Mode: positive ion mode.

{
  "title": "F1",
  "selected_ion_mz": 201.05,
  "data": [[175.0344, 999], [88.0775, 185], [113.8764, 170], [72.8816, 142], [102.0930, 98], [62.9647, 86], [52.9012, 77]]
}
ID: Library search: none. No confident formula. Observed at 503 s.

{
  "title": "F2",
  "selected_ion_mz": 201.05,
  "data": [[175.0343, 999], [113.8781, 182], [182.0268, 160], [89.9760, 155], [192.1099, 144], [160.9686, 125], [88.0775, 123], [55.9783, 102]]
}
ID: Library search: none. No confident formula. Observed at 529 s.

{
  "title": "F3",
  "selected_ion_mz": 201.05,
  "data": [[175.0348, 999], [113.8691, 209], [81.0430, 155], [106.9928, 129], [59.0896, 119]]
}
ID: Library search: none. No confident formula. Observed at 621 s.

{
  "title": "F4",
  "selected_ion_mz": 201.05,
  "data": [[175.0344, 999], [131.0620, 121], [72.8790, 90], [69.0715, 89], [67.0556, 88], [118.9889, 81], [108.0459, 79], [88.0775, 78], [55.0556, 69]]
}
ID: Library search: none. No confident formula. Observed at 628 s.

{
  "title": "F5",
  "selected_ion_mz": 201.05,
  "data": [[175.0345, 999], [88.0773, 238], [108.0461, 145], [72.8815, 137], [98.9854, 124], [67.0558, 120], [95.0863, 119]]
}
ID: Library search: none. No confident formula. Observed at 643 s.

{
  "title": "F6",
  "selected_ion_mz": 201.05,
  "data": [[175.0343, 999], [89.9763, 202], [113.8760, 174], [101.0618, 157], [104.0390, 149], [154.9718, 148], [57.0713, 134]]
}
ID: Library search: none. No confident formula. Observed at 647 s.

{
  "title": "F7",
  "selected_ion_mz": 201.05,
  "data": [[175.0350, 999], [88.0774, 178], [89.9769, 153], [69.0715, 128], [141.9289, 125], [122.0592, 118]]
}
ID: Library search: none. No confident formula. Observed at 697 s.

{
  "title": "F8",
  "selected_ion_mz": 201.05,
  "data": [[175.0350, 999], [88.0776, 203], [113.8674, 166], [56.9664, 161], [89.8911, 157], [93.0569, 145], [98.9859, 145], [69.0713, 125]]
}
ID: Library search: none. No confident formula. Observed at 715 s.

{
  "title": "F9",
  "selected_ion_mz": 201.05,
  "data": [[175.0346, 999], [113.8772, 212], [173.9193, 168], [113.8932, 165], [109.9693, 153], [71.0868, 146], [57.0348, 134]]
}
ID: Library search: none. No confident formula. Observed at 737 s.

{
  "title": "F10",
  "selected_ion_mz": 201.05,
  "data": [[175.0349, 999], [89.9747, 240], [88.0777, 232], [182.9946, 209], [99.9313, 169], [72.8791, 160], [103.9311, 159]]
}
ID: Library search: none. No confident formula. Observed at 802 s.

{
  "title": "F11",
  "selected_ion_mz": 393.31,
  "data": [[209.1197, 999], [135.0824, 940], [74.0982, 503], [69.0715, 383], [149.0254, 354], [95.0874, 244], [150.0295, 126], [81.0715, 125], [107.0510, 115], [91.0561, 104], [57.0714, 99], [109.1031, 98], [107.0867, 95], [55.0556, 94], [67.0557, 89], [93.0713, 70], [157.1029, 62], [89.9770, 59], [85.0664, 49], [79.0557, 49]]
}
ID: Reads as siloxane background ion. This scan alone may not settle the call. Observed at 813 s.

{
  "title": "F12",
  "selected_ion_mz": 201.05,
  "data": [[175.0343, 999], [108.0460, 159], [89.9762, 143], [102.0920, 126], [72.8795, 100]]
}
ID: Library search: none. No confident formula. Observed at 819 s.

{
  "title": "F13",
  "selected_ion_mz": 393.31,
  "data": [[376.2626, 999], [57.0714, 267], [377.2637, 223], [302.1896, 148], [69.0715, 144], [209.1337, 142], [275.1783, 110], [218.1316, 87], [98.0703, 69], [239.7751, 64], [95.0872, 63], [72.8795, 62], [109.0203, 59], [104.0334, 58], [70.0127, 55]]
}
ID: Reads as siloxane background ion. This scan alone may not settle the call. Observed at 848 s.

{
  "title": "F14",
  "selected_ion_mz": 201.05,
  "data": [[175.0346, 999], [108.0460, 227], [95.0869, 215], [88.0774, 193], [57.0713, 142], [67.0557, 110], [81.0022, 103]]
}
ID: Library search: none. No confident formula. Observed at 850 s.

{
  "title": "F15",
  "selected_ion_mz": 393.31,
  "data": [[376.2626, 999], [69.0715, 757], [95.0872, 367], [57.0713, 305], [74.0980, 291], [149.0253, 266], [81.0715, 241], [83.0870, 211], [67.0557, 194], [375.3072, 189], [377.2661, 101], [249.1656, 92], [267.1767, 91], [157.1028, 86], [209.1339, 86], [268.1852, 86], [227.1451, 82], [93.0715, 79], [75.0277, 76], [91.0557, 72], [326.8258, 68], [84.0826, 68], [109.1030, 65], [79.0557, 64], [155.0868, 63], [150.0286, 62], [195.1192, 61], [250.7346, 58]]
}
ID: Reads as siloxane background ion. This scan alone may not settle the call. Observed at 858 s.

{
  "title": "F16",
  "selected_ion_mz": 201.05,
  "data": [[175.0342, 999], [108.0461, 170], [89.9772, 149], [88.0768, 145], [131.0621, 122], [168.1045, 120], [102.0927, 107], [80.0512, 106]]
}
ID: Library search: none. No confident formula. Observed at 864 s.

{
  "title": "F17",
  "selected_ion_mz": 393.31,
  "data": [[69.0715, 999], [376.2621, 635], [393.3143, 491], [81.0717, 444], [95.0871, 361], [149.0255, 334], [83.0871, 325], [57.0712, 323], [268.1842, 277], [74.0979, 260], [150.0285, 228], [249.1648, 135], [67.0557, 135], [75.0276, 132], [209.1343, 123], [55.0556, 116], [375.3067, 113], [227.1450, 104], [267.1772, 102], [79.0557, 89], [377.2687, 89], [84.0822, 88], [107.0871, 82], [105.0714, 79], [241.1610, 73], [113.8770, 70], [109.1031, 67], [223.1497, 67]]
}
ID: Reads as siloxane background ion. This scan alone may not settle the call. Observed at 865 s.

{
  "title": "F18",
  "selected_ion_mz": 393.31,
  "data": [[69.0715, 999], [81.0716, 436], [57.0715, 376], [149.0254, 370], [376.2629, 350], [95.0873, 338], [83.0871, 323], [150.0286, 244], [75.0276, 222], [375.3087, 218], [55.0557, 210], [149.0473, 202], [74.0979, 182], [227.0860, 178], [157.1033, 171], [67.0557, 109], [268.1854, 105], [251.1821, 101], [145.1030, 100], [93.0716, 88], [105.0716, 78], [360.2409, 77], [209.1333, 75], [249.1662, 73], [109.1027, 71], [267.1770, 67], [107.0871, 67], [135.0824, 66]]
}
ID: Reads as siloxane background ion. This scan alone may not settle the call. Observed at 896 s.

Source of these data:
Organisms in the study include: Bacteria, Fungi
Acquired on: Q Exactive Plus
Preparation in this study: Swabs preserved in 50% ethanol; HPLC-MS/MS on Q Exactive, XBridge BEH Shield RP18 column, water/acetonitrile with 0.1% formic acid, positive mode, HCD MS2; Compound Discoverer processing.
Material: building material coupon swab
Setting: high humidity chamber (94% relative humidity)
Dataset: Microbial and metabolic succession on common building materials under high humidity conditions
